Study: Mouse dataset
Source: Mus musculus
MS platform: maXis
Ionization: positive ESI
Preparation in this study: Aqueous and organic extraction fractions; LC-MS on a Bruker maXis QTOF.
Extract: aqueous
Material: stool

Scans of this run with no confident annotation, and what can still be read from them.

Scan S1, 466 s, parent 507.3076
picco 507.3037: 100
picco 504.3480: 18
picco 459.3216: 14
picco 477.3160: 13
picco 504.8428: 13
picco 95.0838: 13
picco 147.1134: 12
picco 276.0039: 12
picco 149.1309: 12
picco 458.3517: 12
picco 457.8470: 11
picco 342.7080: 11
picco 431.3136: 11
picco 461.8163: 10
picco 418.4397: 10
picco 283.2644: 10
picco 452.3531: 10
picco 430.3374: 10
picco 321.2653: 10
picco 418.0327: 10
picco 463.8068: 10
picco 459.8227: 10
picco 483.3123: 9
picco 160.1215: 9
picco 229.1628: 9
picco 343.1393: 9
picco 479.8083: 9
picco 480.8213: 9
Ion formula C30H44NaO5+; adduct and structure open. Another ion of the same compound would help confirm this.

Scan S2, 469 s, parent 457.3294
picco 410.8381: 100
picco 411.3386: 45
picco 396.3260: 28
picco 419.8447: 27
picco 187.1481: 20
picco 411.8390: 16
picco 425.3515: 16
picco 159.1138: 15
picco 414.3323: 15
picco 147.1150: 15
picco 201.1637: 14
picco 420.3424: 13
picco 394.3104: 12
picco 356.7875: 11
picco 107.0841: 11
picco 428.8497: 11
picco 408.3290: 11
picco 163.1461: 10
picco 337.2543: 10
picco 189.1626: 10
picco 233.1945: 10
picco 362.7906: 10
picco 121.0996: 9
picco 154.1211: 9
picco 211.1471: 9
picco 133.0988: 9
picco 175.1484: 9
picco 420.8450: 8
Ion formula probably C29H45O4+. A better scan would help confirm this. Much of the strong signal is not assigned to this ion.

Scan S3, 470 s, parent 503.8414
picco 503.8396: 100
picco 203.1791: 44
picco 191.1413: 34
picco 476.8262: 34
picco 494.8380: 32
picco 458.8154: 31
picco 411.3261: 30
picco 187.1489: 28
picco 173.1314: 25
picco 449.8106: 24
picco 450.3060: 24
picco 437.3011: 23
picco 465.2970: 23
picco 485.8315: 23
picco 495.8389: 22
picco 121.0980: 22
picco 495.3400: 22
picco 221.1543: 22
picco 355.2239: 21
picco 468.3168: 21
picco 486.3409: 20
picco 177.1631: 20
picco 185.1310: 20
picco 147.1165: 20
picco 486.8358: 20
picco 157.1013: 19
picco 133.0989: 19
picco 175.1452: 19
Ion formula probably C18H6BrCl2KNO5+. Much of the strong signal is not assigned to this ion.

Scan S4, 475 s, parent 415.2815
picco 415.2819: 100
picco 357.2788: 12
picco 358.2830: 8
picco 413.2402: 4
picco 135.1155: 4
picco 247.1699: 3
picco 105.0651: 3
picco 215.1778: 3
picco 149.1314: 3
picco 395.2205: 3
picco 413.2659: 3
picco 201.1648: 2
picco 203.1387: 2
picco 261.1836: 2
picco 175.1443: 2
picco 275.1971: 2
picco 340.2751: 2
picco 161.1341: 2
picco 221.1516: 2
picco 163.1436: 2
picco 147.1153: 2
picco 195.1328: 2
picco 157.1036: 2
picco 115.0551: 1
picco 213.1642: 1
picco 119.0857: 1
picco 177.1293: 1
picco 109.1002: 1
[M+Na]+ of C24H40O4; probably Deoxycholic acid, CC(CCC(=O)O)C1CCC2C3CCC4CC(O)CCC4(C)C3CC(O)C12C or a near isomer. Likely class: Steroids and steroid derivatives.
Candidates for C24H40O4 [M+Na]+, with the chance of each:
Deoxycholic acid, CC(CCC(=O)O)C1CCC2C3CCC4CC(O)CCC4(C)C3CC(O)C12C: 0.32
CC(CCC(=O)O)C1CCC2C3CCC4CC(O)CCC4(C)C3C(O)CC12C: 0.08
CC(CCC(=O)O)C1CC(O)C2C3CCC4CC(O)CCC4(C)C3CCC12C: 0.04
Avideoxycholic acid, CC(CCC(=O)O)C1C(O)CC2C3CCC4CC(O)CCC4(C)C3CCC21C: 0.04
1beta,3alpha-Dihydroxy-5beta-cholan-24-oic Acid, CC(CCC(=O)O)C1CCC2C3CCC4CC(O)CC(O)C4(C)C3CCC12C: 0.03
none of these: 0.49
Peak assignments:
109.1002 C8H13+
119.0857 C9H11+
135.1155 C10H15+
147.1153 C11H15+
149.1314 C11H17+
203.1387 C12H20NaO+
213.1642 C16H21+
247.1699 C16H23O2+
261.1836 C17H25O2+
340.2751 C24H36O+•
357.2788 C24H37O2+ loss of H3NaO2
415.2819 C24H40NaO4+ precursor

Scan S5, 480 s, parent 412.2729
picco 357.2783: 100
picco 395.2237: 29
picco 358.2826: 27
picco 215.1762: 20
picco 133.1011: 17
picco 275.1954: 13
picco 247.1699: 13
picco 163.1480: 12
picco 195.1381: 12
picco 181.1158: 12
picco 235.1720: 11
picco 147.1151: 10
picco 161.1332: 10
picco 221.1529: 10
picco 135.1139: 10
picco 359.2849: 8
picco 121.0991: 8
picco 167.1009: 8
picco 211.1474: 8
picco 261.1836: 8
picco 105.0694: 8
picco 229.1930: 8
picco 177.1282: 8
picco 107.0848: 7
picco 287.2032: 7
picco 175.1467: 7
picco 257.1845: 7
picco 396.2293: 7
Fragments with one fitting formula: 163.1480 C12H19+, 133.1011 C10H13+, 107.0848 C8H11+, 105.0694 C8H9+. Formula: undetermined. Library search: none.

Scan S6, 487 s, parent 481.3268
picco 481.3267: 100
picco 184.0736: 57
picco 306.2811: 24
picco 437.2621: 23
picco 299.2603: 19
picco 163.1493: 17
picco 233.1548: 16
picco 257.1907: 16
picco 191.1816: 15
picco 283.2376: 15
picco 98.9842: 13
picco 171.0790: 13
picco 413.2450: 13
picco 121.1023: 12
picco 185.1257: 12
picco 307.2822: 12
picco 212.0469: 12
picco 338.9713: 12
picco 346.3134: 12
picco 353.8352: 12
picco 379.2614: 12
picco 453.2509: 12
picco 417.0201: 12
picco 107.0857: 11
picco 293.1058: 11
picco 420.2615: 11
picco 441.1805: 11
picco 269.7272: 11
Fragments with one fitting formula: 107.0857 C8H11+. Formula: undetermined. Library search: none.

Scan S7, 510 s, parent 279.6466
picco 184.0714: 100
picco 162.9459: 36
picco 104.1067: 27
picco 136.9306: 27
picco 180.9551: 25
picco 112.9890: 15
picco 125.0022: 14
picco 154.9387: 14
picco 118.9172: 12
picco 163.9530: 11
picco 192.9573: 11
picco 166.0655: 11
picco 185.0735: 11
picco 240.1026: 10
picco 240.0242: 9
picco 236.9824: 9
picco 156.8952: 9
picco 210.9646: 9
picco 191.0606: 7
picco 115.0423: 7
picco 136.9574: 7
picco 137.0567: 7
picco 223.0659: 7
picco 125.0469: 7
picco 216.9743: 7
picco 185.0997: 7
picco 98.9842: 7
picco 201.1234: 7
Formula: undetermined. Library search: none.

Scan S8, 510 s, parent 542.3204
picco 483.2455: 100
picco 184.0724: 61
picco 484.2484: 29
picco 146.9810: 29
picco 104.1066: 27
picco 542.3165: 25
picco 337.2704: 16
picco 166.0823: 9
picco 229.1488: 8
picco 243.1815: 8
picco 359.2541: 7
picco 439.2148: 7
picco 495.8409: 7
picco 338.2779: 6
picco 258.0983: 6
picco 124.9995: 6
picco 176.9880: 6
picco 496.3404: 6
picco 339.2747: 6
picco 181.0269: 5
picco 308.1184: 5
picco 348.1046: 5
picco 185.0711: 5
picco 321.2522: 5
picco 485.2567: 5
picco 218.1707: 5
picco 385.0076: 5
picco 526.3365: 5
Probably LPC 18:2, C26H50NO7P, as [M+Na]+.
Peak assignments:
104.1066 C5H14NO+
146.9810 C2H5NaO4P+
166.0823 C7H13NNaO2+
321.2522 C17H38O3P+
483.2455 C23H41NaO7P+ loss of C3H9N
542.3165 C26H50NNaO7P+ precursor

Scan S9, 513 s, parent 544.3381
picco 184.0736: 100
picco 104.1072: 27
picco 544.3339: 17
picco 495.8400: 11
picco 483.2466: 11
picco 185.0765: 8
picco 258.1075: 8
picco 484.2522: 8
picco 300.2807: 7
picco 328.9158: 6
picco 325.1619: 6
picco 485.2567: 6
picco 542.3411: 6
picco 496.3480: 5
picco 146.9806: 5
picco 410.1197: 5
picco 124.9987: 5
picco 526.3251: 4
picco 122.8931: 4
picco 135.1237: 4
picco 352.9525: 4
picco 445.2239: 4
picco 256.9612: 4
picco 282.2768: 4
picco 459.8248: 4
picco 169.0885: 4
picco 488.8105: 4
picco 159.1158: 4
Ion C28H51NO7P+, likely [M+H]+ of C28H50NO7P; structure open. Likely class: Glycerophospholipids.
Peak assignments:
104.1072 C5H14NO+
124.9987 C2H6O4P+
258.1075 C8H21NO6P+
526.3251 C28H49NO6P+ loss of H2O
544.3339 C28H51NO7P+ precursor

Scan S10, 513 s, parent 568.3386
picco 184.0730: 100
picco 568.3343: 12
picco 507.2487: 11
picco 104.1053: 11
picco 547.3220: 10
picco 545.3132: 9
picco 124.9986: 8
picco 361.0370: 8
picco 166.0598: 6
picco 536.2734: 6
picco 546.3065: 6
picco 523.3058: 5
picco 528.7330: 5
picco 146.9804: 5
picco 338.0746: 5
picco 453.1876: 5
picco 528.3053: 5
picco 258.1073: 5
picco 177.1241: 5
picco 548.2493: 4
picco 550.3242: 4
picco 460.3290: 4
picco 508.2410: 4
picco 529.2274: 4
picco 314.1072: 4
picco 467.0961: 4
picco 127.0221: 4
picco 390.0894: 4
Probably LPC 22:6, C30H50NO7P, as [M+H]+.
Peak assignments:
104.1053 C5H14NO+
124.9986 C2H6O4P+
184.0730 C5H15NO4P+
258.1073 C8H21NO6P+
528.3053 C27H47NO7P+ loss of C3H4
550.3242 C30H49NO6P+ loss of H2O
568.3343 C30H51NO7P+ precursor

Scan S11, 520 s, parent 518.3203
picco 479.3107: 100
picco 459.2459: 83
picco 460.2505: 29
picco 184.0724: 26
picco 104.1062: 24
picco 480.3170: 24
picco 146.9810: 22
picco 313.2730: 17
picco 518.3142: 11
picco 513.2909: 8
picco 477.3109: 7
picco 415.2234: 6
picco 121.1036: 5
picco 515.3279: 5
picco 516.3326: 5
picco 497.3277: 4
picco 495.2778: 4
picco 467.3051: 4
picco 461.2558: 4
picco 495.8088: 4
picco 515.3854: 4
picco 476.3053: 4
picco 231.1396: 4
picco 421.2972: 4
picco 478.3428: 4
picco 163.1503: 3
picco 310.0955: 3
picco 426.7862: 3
Probably LPC 16:0, C24H50NO7P, as [M+Na]+.
Peak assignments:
104.1062 C5H14NO+
146.9810 C2H5NaO4P+
313.2730 C19H37O3+
459.2459 C21H41NaO7P+ loss of C3H9N
518.3142 C24H50NNaO7P+ precursor

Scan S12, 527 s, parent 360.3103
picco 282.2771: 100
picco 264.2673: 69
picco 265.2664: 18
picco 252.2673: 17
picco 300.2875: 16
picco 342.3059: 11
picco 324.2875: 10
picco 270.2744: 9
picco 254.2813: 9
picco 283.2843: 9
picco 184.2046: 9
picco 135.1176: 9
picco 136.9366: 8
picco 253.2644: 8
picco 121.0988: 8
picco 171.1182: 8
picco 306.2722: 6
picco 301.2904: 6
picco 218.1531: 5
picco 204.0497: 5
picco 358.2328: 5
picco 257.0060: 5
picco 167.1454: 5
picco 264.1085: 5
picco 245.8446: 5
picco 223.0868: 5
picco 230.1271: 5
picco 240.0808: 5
A weak lead: Cer 20:0;O3, C20H41NO4, [M+H]+.
Peak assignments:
184.2046 C12H26N+
252.2673 C17H34N+
254.2813 C17H36N+
264.2673 C18H34N+ loss of C2H8O4
282.2771 C18H36NO+ loss of C2H6O3
300.2875 C18H38NO2+ loss of C2H4O2
324.2875 C20H38NO2+ loss of 2 H2O

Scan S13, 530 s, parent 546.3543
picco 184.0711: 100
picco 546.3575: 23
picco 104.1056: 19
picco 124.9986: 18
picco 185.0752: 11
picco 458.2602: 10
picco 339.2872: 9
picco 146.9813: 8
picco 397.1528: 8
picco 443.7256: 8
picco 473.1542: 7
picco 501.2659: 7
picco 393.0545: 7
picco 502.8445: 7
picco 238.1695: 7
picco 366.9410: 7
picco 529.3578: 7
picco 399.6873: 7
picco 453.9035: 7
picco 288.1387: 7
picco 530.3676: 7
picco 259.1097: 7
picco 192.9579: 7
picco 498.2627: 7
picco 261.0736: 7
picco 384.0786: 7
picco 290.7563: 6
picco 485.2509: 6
Ion C28H53NO7P+, likely [M+H]+ of C28H52NO7P; structure open. Likely class: Glycerophospholipids.
Peak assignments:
104.1056 C5H14NO+
124.9986 C2H6O4P+
184.0711 C5H15NO4P+
339.2872 C21H39O3+
546.3575 C28H53NO7P+ precursor

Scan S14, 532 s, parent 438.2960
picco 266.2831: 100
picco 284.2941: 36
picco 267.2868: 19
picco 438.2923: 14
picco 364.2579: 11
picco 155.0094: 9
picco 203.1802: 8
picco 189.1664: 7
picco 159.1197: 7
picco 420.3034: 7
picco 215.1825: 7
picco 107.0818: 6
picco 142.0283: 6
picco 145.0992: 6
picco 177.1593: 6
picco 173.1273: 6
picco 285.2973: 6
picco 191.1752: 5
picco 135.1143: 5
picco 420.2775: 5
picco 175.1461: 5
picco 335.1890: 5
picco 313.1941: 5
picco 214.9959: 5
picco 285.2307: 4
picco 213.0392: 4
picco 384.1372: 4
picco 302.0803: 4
Probably LPE O-16:1, C21H44NO6P, as [M+H]+.
Peak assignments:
155.0094 C3H8O5P+
175.1461 C13H19+
266.2831 C18H36N+
284.2941 C18H38NO+
364.2579 C18H39NO4P+ loss of C3H6O2
438.2923 C21H45NO6P+ precursor

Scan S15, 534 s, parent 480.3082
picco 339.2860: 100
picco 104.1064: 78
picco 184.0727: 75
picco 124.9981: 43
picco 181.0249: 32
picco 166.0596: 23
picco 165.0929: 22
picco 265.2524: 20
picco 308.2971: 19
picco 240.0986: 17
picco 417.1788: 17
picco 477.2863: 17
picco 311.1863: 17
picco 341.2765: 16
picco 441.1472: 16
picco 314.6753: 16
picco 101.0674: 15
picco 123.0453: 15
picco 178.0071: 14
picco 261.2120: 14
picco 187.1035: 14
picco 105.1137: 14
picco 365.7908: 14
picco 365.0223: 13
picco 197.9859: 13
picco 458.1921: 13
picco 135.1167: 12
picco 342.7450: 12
Ion formula C23H47NO7P+; adduct and structure open.
